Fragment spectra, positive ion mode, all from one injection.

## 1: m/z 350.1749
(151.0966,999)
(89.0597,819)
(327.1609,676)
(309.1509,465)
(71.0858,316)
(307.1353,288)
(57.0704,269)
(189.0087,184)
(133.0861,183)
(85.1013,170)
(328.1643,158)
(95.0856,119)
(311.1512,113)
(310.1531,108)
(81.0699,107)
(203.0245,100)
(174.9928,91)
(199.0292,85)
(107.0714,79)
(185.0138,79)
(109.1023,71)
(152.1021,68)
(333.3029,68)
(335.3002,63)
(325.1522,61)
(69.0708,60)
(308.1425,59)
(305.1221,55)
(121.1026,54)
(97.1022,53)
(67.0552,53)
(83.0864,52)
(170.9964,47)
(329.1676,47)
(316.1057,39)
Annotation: Small ions: 109.1023 C8H13+, 97.1022 C7H13+, 95.0856 C7H11+, 89.0597 C4H9O2+, 85.1013 C6H13+, 83.0864 C6H11+, 81.0699 C6H9+, 71.0858 C5H11+, 69.0708 C5H9+, 67.0552 C5H7+, 57.0704 C4H9+. Often a marker: 89.0597 (polyethylene glycol unit); isomers are possible. No formula scored well. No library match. Eluted at 5.7 min.

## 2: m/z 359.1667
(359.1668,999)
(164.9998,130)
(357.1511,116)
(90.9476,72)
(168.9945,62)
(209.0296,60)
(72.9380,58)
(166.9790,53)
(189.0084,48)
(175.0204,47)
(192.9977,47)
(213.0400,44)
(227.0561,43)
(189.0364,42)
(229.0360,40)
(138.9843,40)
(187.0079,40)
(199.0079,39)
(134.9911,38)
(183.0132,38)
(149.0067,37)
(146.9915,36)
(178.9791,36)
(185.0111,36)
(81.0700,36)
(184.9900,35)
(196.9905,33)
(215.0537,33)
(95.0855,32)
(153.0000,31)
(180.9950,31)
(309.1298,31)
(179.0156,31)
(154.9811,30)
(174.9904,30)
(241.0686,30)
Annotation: Likely iron adduct ion: FeC17H34NOCl+. This scan alone may not settle the call. Eluted at 5.7 min.

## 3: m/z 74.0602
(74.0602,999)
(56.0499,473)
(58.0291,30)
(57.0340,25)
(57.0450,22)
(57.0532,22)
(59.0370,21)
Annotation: C3H8NO+; most likely C3H7NO as [M+H]+. No structure assigned. Eluted at 5.7 min.
Candidates for C3H7NO [M+H]+, with the chance of each: Aminoacetone, CC(=O)CN 0.42; Acetone oxime, CC(C)=NO 0.06; N-Methylacetamide, CNC(C)=O 0.03; 3-Aminopropanal, NCCC=O 0.03; not listed 0.46
Peaks: 56.0499: C3H6N+ (H2O lost); 57.0340: C3H5O+ (NH3 lost); 58.0291: C2H4NO+ (CH4 lost); 74.0602: precursor

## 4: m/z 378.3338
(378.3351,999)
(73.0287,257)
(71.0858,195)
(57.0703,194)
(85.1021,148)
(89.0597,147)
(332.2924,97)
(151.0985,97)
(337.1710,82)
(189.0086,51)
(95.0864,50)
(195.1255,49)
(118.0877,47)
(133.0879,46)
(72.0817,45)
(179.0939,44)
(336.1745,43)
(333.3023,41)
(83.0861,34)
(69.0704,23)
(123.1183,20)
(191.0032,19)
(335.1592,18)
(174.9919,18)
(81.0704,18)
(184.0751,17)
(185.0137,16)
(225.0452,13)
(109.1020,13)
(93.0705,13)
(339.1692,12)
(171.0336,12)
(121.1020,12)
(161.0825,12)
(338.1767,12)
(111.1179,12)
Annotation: Best ion formula, uncertain: C24H44NO2+. This scan alone may not settle the call. Eluted at 5.7 min.
Peaks: 57.0703: C4H9+; 69.0704: C5H9+; 71.0858: C5H11+; 72.0817: C4H10N+; 73.0287: C3H5O2+; 81.0704: C6H9+; 83.0861: C6H11+; 85.1021: C6H13+; 93.0705: C7H9+; 95.0864: C7H11+; 109.1020: C8H13+; 111.1179: C8H15+; 121.1020: C9H13+; 151.0985: C9H13NO+•; 195.1255: C11H17NO2+•; 333.3023: C22H39NO+•; 378.3351: precursor

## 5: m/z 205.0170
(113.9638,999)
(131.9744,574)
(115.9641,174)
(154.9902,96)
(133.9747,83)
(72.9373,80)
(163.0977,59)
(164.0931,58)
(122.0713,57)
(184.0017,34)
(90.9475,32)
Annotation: Likely iron adduct ion: FeC7H9N4+. Eluted at 5.7 min.

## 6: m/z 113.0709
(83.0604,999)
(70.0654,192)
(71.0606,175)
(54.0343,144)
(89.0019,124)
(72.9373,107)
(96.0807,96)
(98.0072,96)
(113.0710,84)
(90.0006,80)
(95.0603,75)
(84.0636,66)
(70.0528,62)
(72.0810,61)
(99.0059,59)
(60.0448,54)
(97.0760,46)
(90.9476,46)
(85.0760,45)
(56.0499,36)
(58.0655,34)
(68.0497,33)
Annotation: C5H9N2O+; most likely C5H8N2O as [M+H]+. No structure assigned. Eluted at 5.7 min.
Peaks: 54.0343: C3H4N+ (C2H5NO lost); 60.0448: C2H6NO+ (C3H3N lost); 70.0654: C4H8N+ (HNCO lost); 71.0606: C3H7N2+ (C2H2O lost); 83.0604: C4H7N2+ (CH2O lost); 85.0760: C4H9N2+ (CO lost); 95.0603: C5H7N2+ (H2O lost); 113.0710: precursor

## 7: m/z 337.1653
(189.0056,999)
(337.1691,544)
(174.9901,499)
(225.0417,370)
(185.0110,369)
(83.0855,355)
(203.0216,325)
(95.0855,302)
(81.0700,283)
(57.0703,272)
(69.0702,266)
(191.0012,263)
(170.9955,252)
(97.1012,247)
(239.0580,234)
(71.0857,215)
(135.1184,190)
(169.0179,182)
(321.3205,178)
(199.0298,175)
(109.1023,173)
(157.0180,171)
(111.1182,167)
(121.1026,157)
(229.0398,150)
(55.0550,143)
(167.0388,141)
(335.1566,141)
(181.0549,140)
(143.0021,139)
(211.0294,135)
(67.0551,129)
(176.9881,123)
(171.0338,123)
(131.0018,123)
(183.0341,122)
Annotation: Reads as metal adduct ion. This scan alone may not settle the call. Eluted at 5.7 min.

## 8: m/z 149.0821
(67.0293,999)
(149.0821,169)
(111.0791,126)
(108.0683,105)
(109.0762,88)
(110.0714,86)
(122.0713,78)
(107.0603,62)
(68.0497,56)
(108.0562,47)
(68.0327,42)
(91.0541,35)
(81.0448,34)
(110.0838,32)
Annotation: C7H9N4+; most likely C7H8N4 as [M+H]+. No structure assigned. Eluted at 5.7 min.
Candidates for C7H8N4 [M+H]+, with the chance of each: (2,6-dimethylpyrimidin-4-yl)cyanamide, Cc1cc(NC#N)nc(C)n1 0.22; (4,6-Dimethylpyrimidin-2-yl)cyanamide, Cc1cc(C)nc(NC#N)n1 0.14; 5,7-dimethyl-[1,2,4]triazolo[1,5-a]pyrimidine, Cc1cc(C)n2ncnc2n1 0.10; not listed 0.54
Peaks: 67.0293: C3H3N2+ (C4H6N2 lost); 68.0497: C4H6N+ (C3H3N3 lost); 107.0603: C6H7N2+ (CH2N2 lost); 108.0562: C5H6N3+ (C2H3N lost); 108.0683: C6H8N2+•; 109.0762: C6H9N2+ (CN2 lost); 110.0714: C5H8N3+ (C2HN lost); 122.0713: C6H8N3+ (HCN lost); 149.0821: precursor

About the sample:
Organism: Mus musculus
Acquired on: Q-Exactive
Study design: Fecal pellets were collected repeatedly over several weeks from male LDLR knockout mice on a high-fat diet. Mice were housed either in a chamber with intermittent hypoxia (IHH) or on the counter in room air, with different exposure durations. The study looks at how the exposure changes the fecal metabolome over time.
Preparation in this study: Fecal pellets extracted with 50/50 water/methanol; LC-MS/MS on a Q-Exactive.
This injection: time: collection 6; setting: In chamber; dose: 8 weeks; cage: 1; extract: 50/50 water/methanol; medium: high-fat diet; material: feces; treatment: intermittent hypoxia (IHH); latitude and longitude as deposited: 32.84 N, 117.26 W; genotype: LDLR knockout
Title: Mouse Fecal Metabolites
Keywords: Mouse, Fecal, Feces
Accession: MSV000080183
